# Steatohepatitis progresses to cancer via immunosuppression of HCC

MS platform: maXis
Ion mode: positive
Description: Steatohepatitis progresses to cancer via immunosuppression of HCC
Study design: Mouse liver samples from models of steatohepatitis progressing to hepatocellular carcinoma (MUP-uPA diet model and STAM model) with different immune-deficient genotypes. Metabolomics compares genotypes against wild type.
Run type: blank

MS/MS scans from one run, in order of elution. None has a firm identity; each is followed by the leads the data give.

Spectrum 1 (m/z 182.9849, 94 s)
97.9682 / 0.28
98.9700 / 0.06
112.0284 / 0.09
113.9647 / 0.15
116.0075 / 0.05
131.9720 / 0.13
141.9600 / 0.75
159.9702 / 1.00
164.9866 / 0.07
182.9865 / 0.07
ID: Reads as inorganic or metal-containing ion.

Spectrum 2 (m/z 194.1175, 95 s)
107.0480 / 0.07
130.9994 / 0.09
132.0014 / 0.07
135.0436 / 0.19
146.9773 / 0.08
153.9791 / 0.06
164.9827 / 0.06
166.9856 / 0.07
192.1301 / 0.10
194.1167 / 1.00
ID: Ion formula probably C11H16NO2+.

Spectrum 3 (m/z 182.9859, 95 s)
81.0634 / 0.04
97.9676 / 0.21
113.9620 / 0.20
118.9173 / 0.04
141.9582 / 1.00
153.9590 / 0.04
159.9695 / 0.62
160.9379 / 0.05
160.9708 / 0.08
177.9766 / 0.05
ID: Reads as inorganic or metal-containing ion.

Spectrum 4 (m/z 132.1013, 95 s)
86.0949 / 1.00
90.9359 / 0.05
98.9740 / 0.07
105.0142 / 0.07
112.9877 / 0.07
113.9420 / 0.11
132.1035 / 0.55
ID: Losses from the precursor: CH2O2 to 86.0949. Low-mass fragments fit 86.0949 C5H12N+. Commonly read as 86.0949 (leucine or isoleucine immonium), though other structures fit. Formula candidates: C6H14NO2+, score 0.41. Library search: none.

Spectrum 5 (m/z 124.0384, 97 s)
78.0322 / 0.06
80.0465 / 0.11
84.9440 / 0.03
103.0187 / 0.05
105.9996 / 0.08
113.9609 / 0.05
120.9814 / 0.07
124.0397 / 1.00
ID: Ion formula probably C6H6NO2+.

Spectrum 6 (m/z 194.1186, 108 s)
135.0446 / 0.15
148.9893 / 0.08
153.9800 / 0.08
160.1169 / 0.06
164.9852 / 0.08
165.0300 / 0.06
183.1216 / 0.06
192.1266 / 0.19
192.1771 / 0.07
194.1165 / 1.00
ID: Ion formula probably C11H16NO2+. A better scan would help confirm this.

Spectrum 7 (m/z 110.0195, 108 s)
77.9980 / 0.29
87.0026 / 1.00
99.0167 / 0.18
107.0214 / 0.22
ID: Likely magnesium adduct ion: MgC2H7O2Na+. A better scan would help confirm this.

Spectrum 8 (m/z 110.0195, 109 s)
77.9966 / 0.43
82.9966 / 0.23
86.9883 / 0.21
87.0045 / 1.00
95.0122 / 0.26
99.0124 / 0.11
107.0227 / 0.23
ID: Likely magnesium adduct ion: MgC2H7O2Na+. A better scan would help confirm this.

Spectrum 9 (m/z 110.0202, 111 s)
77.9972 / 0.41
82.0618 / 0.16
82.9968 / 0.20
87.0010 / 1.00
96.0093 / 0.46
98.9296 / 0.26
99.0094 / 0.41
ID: Likely magnesium adduct ion: MgC2H7O2Na+.

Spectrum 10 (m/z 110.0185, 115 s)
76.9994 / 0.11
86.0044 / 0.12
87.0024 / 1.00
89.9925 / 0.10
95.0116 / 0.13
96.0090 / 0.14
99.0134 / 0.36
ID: Likely magnesium adduct ion: MgC2H7O2Na+.

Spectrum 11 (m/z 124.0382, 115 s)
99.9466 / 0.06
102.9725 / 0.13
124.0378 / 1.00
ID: Ion formula C6H6NO2+; adduct and structure open. A better scan would help confirm this.

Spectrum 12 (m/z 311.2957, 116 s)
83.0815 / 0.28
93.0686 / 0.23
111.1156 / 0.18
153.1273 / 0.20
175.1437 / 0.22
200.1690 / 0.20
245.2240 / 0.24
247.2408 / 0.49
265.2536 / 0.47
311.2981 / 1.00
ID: Losses from the precursor: C2H6O to 265.2536. Low-mass fragments fit 111.1156 C8H15+. No confident formula. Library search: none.

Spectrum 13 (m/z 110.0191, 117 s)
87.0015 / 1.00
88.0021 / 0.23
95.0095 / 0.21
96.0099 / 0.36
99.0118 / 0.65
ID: Likely magnesium adduct ion: MgC2H7O2Na+. A better scan would help confirm this.

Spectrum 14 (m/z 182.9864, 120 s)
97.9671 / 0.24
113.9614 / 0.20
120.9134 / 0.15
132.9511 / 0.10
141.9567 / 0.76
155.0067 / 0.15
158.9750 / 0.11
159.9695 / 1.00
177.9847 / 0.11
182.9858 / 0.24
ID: Reads as inorganic or metal-containing ion.

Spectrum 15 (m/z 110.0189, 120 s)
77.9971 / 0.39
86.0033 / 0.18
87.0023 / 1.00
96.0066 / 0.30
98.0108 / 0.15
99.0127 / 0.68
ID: Likely magnesium adduct ion: MgC2H7O2Na+.

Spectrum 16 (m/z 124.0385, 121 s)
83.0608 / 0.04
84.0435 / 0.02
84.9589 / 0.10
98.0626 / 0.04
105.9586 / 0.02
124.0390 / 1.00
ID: Ion formula C6H6NO2+; adduct and structure open. A better scan would help confirm this.

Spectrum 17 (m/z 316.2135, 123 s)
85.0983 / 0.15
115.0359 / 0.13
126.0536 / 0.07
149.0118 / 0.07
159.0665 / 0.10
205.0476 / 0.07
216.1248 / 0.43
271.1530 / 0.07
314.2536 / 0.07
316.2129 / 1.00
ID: Ion formula probably C16H30NO5+.

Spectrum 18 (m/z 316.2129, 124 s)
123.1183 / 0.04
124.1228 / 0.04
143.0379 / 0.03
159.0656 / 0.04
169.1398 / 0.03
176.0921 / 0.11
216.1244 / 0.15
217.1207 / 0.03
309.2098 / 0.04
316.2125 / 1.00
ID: Ion formula probably C16H30NO5+. A better scan would help confirm this.

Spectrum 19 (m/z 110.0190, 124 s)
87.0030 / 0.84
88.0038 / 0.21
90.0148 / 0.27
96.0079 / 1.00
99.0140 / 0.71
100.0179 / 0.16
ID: Likely magnesium adduct ion: MgC2H7O2Na+.

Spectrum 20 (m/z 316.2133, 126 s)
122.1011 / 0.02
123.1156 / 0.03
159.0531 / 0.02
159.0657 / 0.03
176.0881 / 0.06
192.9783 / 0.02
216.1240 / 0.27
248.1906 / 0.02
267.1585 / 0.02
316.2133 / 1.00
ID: Ion formula probably C16H30NO5+.
Chance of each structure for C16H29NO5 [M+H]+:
- COC(=O)CCC(=O)OCCN1C(C)(C)CC(O)CC1(C)C (0.20)
- C=C(CC(=O)OC)OOCCN1C(C)(C)CC(O)CC1(C)C (0.06)
- none of these (0.74)
Fragment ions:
- 123.1156 C9H15+ (C7H15NO5 lost)
- 159.0657 C7H11O4+ (C9H19NO lost)
- 216.1240 C10H18NO4+ (C6H12O lost)
- 267.1585 C15H23O4+ (CH7NO lost)
- 316.2133 C16H30NO5+ (precursor)

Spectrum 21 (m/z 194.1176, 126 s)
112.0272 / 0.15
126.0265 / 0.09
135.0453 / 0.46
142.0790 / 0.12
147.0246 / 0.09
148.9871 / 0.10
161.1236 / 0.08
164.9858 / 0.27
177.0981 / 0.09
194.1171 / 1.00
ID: Ion formula probably C11H16NO2+.

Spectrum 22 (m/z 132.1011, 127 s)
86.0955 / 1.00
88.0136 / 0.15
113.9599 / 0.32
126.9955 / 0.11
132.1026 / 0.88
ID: C6H14NO2+; most likely C6H13NO2 as [M+H]+. No structure assigned. Likely class: Carboxylic acids and derivatives.
Chance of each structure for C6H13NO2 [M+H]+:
- Isoleucine, CCC(C)C(N)C(=O)O (0.26)
- Leucine, CC(C)CC(N)C(=O)O (0.05)
- none of these (0.69)
Fragment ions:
- 86.0955 C5H12N+ (CH2O2 lost)
- 132.1026 C6H14NO2+ (precursor)

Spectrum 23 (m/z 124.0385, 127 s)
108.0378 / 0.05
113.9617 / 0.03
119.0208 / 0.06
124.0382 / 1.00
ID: Ion formula C6H6NO2+; adduct and structure open. A better scan would help confirm this.

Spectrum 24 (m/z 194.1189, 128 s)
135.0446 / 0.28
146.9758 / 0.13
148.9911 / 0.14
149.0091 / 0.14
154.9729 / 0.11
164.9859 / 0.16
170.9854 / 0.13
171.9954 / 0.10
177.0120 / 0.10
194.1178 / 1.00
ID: Ion formula probably C11H16NO2+. A better scan would help confirm this.

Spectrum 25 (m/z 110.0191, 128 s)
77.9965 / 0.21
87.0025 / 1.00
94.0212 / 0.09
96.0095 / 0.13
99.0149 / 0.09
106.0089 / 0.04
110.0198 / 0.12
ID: Likely magnesium adduct ion: MgC2H7O2Na+.

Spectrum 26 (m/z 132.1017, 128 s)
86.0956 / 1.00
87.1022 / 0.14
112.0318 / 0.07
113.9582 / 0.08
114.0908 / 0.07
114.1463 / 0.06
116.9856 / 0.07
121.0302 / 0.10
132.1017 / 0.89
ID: Tentatively Leucine, CC(C)CC(N)C(=O)O or a related isomer (C6H13NO2, [M+H]+). A better scan would help confirm this.
Chance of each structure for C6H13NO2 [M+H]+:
- Leucine, CC(C)CC(N)C(=O)O (0.57)
- Isoleucine, CCC(C)C(N)C(=O)O (0.06)
- none of these (0.37)
Fragment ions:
- 86.0956 C5H12N+ (CH2O2 lost)
- 114.0908 C6H12NO+ (H2O lost)
- 132.1017 C6H14NO2+ (precursor)

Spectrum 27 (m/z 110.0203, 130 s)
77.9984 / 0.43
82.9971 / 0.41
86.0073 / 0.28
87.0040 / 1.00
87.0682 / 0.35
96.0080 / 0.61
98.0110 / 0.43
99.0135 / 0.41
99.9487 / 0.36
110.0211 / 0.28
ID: Likely magnesium adduct ion: MgC2H7O2Na+. A better scan would help confirm this.

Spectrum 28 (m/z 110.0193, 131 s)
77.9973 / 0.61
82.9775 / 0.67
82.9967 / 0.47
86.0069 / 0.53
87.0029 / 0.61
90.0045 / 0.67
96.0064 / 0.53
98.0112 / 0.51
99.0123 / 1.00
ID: Likely magnesium adduct ion: MgC2H7O2Na+. A better scan would help confirm this.

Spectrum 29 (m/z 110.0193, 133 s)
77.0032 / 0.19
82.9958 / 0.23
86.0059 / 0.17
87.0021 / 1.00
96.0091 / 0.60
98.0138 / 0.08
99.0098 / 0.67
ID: Likely magnesium adduct ion: MgC2H7O2Na+.

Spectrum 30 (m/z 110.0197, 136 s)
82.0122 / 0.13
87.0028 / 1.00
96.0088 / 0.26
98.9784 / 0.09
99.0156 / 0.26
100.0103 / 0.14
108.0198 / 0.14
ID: Likely magnesium adduct ion: MgC2H7O2Na+.

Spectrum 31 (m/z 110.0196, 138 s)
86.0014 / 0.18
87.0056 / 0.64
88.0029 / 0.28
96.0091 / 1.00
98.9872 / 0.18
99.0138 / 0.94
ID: Likely magnesium adduct ion: MgC2H7O2Na+.

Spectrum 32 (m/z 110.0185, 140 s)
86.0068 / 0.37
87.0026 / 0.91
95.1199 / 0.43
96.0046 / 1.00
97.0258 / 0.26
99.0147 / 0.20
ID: Likely magnesium adduct ion: MgC2H7O2Na+.

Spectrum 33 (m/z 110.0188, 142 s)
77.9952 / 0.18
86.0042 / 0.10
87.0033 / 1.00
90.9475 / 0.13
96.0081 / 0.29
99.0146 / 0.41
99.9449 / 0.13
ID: Likely magnesium adduct ion: MgC2H7O2Na+.

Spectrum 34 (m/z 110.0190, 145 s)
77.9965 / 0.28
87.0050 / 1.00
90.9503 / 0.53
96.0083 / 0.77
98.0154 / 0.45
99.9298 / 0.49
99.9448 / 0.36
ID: Likely magnesium adduct ion: MgC2H7O2Na+. A better scan would help confirm this.
